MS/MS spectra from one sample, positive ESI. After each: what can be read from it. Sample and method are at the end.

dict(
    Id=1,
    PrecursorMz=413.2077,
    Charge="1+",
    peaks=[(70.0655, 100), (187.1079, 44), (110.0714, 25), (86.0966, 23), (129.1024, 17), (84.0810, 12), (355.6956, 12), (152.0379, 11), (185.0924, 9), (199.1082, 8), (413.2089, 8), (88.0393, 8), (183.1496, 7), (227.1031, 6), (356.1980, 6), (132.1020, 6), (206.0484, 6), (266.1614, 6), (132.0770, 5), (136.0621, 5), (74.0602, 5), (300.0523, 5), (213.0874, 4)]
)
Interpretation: Fragments with one fitting formula: 132.1020 C6H14NO2+, 129.1024 C6H13N2O+, 110.0714 C5H8N3+, 88.0393 C3H6NO2+, 86.0966 C5H12N+, 84.0810 C5H10N+, 74.0602 C3H8NO+, 70.0655 C4H8N+. RT 0.4 min.

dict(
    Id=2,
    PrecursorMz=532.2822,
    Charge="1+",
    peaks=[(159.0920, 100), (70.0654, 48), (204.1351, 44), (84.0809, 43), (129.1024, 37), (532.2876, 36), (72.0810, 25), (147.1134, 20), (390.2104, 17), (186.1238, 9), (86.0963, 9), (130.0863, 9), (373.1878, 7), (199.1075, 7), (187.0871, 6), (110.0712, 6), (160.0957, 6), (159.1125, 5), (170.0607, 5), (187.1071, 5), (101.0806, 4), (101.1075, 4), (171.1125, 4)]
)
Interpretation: Fragments with one fitting formula: 159.0920 C10H11N2+, 130.0863 C6H12NO2+, 129.1024 C6H13N2O+, 110.0712 C5H8N3+, 86.0963 C5H12N+, 84.0809 C5H10N+, 72.0810 C4H10N+, 70.0654 C4H8N+. RT 0.8 min.

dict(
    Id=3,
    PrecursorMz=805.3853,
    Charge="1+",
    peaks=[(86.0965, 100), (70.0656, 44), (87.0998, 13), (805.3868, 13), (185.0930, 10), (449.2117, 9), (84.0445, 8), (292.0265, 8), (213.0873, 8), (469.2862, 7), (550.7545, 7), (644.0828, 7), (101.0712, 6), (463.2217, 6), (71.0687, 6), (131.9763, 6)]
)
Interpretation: Fragments with one fitting formula: 101.0712 C4H9N2O+, 86.0965 C5H12N+, 84.0445 C4H6NO+, 70.0656 C4H8N+. RT 0.9 min.

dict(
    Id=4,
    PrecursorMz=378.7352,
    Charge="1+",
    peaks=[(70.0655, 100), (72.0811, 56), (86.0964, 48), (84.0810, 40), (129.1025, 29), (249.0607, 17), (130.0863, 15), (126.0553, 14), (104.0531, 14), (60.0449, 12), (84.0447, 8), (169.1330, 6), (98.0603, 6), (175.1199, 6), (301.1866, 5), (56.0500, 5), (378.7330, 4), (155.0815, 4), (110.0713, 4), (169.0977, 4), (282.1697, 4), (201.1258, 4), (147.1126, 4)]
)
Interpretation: Fragments with one fitting formula: 130.0863 C6H12NO2+, 129.1025 C6H13N2O+, 126.0553 C6H8NO2+, 98.0603 C5H8NO+, 86.0964 C5H12N+, 84.0810 C5H10N+, 84.0447 C4H6NO+, 72.0811 C4H10N+, 70.0655 C4H8N+, 60.0449 C2H6NO+. RT 0.9 min.

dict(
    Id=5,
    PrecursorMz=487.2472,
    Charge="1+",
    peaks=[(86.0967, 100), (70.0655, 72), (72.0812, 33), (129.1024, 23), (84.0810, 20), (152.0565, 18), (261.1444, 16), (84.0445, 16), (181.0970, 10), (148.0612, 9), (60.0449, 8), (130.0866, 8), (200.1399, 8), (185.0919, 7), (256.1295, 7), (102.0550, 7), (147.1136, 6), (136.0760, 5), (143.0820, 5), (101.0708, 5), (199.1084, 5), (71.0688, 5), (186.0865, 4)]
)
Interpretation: Candidate ion formulas, none certain: C23H39N2O7S+ (score 0.16, explains 94%). Fragments with one fitting formula: 130.0866 C6H12NO2+, 129.1024 C6H13N2O+, 102.0550 C4H8NO2+, 86.0967 C5H12N+, 84.0810 C5H10N+, 84.0445 C4H6NO+, 72.0812 C4H10N+, 70.0655 C4H8N+, 60.0449 C2H6NO+. RT 1.1 min.

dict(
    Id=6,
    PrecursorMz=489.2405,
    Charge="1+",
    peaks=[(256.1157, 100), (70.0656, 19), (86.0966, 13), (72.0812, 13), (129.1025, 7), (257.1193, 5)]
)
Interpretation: Candidate ion formulas, none certain: C17H37N4O12+ (score 0.22, explains 88%); C26H37N2O5S+ (score 0.13, explains 95%). Fragments with one fitting formula: 129.1025 C6H13N2O+, 86.0966 C5H12N+, 72.0812 C4H10N+, 70.0656 C4H8N+. RT 1.6 min.

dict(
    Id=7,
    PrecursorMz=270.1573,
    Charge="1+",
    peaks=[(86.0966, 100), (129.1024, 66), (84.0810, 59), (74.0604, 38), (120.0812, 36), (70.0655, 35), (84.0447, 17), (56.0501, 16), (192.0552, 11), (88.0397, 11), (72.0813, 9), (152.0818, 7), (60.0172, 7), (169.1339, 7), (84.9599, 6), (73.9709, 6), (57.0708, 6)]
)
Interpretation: Fragments with one fitting formula: 169.1339 C9H17N2O+, 152.0818 C7H10N3O+, 129.1024 C6H13N2O+, 120.0812 C8H10N+, 86.0966 C5H12N+, 84.0810 C5H10N+, 84.0447 C4H6NO+, 74.0604 C3H8NO+, 72.0813 C4H10N+, 70.0655 C4H8N+, 56.0501 C3H6N+. RT 1.7 min.

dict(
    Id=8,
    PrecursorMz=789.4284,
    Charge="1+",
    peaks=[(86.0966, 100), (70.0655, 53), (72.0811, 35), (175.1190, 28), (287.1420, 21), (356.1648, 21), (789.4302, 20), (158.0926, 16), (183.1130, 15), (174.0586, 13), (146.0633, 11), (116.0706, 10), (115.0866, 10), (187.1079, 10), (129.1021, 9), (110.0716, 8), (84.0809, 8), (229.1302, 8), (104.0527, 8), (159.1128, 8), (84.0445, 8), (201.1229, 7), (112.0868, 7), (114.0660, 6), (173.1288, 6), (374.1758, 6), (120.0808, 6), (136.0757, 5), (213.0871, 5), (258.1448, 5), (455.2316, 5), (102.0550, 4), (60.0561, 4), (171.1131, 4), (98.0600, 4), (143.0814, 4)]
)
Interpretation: Ion formula probably C33H61N10O10S+. (p = 0.71). RT 3.1 min.
Peak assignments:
m/z 70.0655 C4H8N+
m/z 72.0811 C4H10N+
m/z 84.0445 C4H6NO+
m/z 84.0809 C5H10N+
m/z 86.0966 C5H12N+
m/z 98.0600 C5H8NO+
m/z 102.0550 C4H8NO2+
m/z 104.0527 C4H10NS+
m/z 110.0716 C5H8N3+
m/z 112.0868 C5H10N3+
m/z 114.0660 C4H8N3O+
m/z 115.0866 C5H11N2O+
m/z 116.0706 C5H10NO2+
m/z 120.0808 C8H10N+
m/z 129.1021 C6H13N2O+
m/z 136.0757 C8H10NO+
m/z 143.0814 C6H11N2O2+
m/z 146.0633 C6H12NOS+
m/z 158.0926 C6H12N3O2+
m/z 159.1128 C7H15N2O2+
m/z 171.1131 C8H15N2O2+
m/z 173.1288 C8H17N2O2+
m/z 174.0586 C7H12NO2S+
m/z 175.1190 C6H15N4O2+
m/z 187.1079 C8H15N2O3+
m/z 201.1229 C9H17N2O3+
m/z 789.4302 precursor

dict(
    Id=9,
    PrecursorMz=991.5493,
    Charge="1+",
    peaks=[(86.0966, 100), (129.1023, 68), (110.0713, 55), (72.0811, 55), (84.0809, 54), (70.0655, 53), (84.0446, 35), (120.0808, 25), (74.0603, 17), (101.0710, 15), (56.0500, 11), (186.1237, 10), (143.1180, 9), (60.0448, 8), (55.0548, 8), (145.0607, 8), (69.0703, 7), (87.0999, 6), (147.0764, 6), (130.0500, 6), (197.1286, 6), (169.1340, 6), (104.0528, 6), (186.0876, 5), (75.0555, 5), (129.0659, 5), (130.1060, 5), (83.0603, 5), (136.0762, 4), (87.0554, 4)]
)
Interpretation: Fragments with one fitting formula: 169.1340 C9H17N2O+, 147.0764 C5H11N2O3+, 145.0607 C5H9N2O3+, 143.1180 C7H15N2O+, 130.0500 C5H8NO3+, 129.1023 C6H13N2O+, 129.0659 C5H9N2O2+, 120.0808 C8H10N+, 110.0713 C5H8N3+, 101.0710 C4H9N2O+, 86.0966 C5H12N+, 84.0809 C5H10N+, 84.0446 C4H6NO+, 75.0555 C2H7N2O+, 74.0603 C3H8NO+, 72.0811 C4H10N+, 70.0655 C4H8N+, 69.0703 C5H9+, 60.0448 C2H6NO+, 56.0500 C3H6N+, 55.0548 C4H7+. RT 3.4 min.

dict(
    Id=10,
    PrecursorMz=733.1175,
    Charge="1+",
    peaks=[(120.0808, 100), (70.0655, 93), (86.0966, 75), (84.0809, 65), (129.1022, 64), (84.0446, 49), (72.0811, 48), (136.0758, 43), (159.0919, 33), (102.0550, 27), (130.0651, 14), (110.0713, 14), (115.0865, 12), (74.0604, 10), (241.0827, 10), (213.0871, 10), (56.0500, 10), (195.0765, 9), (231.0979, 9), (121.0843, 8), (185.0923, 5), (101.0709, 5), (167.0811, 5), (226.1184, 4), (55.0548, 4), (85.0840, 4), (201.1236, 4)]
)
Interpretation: Fragments with one fitting formula: 159.0919 C10H11N2+, 136.0758 C8H10NO+, 130.0651 C9H8N+, 129.1022 C6H13N2O+, 120.0808 C8H10N+, 115.0865 C5H11N2O+, 110.0713 C5H8N3+, 102.0550 C4H8NO2+, 101.0709 C4H9N2O+, 86.0966 C5H12N+, 84.0809 C5H10N+, 84.0446 C4H6NO+, 74.0604 C3H8NO+, 72.0811 C4H10N+, 70.0655 C4H8N+, 56.0500 C3H6N+. RT 3.6 min.

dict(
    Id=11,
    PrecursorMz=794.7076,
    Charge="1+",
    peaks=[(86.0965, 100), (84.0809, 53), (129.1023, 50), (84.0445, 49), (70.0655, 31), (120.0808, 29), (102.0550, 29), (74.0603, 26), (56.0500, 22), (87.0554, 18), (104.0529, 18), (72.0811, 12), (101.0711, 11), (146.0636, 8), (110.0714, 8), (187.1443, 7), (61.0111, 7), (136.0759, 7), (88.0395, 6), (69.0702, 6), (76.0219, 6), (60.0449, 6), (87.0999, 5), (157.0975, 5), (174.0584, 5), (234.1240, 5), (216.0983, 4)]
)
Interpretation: Fragments with one fitting formula: 157.0975 C7H13N2O2+, 136.0759 C8H10NO+, 129.1023 C6H13N2O+, 120.0808 C8H10N+, 110.0714 C5H8N3+, 102.0550 C4H8NO2+, 101.0711 C4H9N2O+, 88.0395 C3H6NO2+, 87.0554 C3H7N2O+, 86.0965 C5H12N+, 84.0809 C5H10N+, 84.0445 C4H6NO+, 74.0603 C3H8NO+, 72.0811 C4H10N+, 70.0655 C4H8N+, 69.0702 C5H9+, 60.0449 C2H6NO+, 56.0500 C3H6N+. RT 4.0 min.

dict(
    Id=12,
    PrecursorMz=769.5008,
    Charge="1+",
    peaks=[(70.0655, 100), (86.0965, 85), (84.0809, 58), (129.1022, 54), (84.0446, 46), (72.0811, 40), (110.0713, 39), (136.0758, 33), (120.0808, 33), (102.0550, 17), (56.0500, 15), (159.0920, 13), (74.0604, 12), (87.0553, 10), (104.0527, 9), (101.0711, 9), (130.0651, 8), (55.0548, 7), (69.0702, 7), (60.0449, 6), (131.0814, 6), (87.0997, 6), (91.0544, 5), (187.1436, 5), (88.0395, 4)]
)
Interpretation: Fragments with one fitting formula: 159.0920 C10H11N2+, 136.0758 C8H10NO+, 131.0814 C5H11N2O2+, 130.0651 C9H8N+, 129.1022 C6H13N2O+, 120.0808 C8H10N+, 110.0713 C5H8N3+, 102.0550 C4H8NO2+, 101.0711 C4H9N2O+, 91.0544 C7H7+, 87.0553 C3H7N2O+, 86.0965 C5H12N+, 84.0809 C5H10N+, 84.0446 C4H6NO+, 74.0604 C3H8NO+, 72.0811 C4H10N+, 70.0655 C4H8N+, 69.0702 C5H9+, 60.0449 C2H6NO+, 56.0500 C3H6N+, 55.0548 C4H7+. RT 4.4 min.

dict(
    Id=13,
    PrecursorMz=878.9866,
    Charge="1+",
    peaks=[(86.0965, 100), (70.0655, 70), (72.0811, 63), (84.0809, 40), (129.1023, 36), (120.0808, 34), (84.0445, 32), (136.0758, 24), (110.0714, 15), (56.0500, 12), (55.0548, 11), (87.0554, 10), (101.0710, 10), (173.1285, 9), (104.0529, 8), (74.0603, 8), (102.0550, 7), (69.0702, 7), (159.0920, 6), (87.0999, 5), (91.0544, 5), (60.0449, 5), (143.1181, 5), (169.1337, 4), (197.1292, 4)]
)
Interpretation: Fragments with one fitting formula: 173.1285 C8H17N2O2+, 159.0920 C10H11N2+, 136.0758 C8H10NO+, 129.1023 C6H13N2O+, 120.0808 C8H10N+, 110.0714 C5H8N3+, 102.0550 C4H8NO2+, 101.0710 C4H9N2O+, 91.0544 C7H7+, 87.0554 C3H7N2O+, 86.0965 C5H12N+, 84.0809 C5H10N+, 84.0445 C4H6NO+, 74.0603 C3H8NO+, 72.0811 C4H10N+, 70.0655 C4H8N+, 69.0702 C5H9+, 56.0500 C3H6N+, 55.0548 C4H7+. RT 4.6 min.

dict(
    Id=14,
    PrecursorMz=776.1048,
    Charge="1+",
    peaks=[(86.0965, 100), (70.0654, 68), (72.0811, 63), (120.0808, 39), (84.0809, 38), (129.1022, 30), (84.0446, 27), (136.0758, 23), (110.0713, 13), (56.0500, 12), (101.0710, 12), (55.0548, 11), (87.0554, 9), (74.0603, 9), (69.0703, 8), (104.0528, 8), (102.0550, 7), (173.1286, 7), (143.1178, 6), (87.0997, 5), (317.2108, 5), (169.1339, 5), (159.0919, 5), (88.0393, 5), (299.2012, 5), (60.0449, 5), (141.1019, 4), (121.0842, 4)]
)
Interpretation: Fragments with one fitting formula: 173.1286 C8H17N2O2+, 143.1178 C7H15N2O+, 136.0758 C8H10NO+, 129.1022 C6H13N2O+, 120.0808 C8H10N+, 110.0713 C5H8N3+, 102.0550 C4H8NO2+, 101.0710 C4H9N2O+, 87.0554 C3H7N2O+, 86.0965 C5H12N+, 84.0809 C5H10N+, 84.0446 C4H6NO+, 74.0603 C3H8NO+, 72.0811 C4H10N+, 70.0654 C4H8N+, 69.0703 C5H9+, 56.0500 C3H6N+, 55.0548 C4H7+. RT 4.6 min.

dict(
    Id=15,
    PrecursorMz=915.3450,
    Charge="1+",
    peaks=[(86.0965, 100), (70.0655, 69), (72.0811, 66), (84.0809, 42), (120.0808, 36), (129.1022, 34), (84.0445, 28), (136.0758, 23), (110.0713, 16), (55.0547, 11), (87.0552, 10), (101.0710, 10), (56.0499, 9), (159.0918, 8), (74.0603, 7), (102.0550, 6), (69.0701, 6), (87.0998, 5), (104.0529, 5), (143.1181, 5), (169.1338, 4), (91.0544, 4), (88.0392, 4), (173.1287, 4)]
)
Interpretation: Fragments with one fitting formula: 159.0918 C10H11N2+, 136.0758 C8H10NO+, 129.1022 C6H13N2O+, 120.0808 C8H10N+, 110.0713 C5H8N3+, 102.0550 C4H8NO2+, 101.0710 C4H9N2O+, 87.0552 C3H7N2O+, 86.0965 C5H12N+, 84.0809 C5H10N+, 84.0445 C4H6NO+, 74.0603 C3H8NO+, 72.0811 C4H10N+, 70.0655 C4H8N+, 69.0701 C5H9+, 56.0499 C3H6N+, 55.0547 C4H7+. RT 4.6 min.
